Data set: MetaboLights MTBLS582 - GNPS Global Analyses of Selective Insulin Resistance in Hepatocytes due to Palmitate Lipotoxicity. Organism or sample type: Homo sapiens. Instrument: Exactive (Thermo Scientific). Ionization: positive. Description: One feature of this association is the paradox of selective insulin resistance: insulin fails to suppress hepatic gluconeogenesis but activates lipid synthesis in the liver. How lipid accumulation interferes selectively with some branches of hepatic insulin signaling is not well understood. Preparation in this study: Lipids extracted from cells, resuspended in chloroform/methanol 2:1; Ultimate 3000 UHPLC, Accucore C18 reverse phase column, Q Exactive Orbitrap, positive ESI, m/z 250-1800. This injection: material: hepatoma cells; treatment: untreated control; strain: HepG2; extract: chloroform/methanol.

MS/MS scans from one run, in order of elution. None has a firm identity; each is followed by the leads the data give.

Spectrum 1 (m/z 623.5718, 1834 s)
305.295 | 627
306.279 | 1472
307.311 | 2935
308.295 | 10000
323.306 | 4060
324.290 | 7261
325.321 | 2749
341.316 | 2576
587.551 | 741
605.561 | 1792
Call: Likely formula C38H74N2O4 ([M+H]+, ion C38H75N2O4+).

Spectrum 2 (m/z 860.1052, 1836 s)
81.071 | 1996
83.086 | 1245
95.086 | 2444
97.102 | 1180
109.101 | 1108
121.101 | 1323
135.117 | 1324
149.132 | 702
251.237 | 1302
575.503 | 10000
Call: By mass alone: 121.101 C9H13+, 97.102 C7H13+, 95.086 C7H11+, 83.086 C6H11+, 81.071 C6H9+. No formula scored well. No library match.

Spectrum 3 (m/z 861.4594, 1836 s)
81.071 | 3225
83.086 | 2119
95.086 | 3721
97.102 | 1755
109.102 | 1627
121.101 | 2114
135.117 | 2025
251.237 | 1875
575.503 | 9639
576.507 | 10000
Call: By mass alone: 121.101 C9H13+, 97.102 C7H13+, 95.086 C7H11+, 83.086 C6H11+, 81.071 C6H9+. No formula scored well. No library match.

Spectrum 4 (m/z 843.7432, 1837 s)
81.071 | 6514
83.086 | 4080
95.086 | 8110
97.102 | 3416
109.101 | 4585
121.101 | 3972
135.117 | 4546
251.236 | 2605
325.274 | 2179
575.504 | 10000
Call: Composition C54H99O6+; not identified further.

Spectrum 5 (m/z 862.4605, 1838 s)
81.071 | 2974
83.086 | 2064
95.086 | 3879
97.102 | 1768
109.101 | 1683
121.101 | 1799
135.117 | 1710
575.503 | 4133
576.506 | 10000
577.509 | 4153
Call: By mass alone: 121.101 C9H13+, 97.102 C7H13+, 95.086 C7H11+, 83.086 C6H11+, 81.071 C6H9+. No formula scored well. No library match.

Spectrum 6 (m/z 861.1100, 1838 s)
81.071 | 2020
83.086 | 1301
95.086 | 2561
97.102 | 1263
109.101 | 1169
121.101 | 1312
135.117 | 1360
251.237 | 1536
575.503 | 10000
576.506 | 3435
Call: By mass alone: 121.101 C9H13+, 97.102 C7H13+, 95.086 C7H11+, 83.086 C6H11+, 81.071 C6H9+. No formula scored well. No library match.

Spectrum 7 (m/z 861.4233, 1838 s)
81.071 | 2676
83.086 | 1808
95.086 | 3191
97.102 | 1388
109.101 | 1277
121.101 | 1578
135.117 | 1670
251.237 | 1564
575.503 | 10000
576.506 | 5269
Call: By mass alone: 121.101 C9H13+, 97.102 C7H13+, 95.086 C7H11+, 83.086 C6H11+, 81.071 C6H9+. No formula scored well. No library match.

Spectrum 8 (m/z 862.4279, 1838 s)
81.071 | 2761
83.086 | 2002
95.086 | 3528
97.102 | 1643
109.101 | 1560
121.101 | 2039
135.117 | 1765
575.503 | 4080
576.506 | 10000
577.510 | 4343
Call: By mass alone: 121.101 C9H13+, 97.102 C7H13+, 95.086 C7H11+, 83.086 C6H11+, 81.071 C6H9+. No formula scored well. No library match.
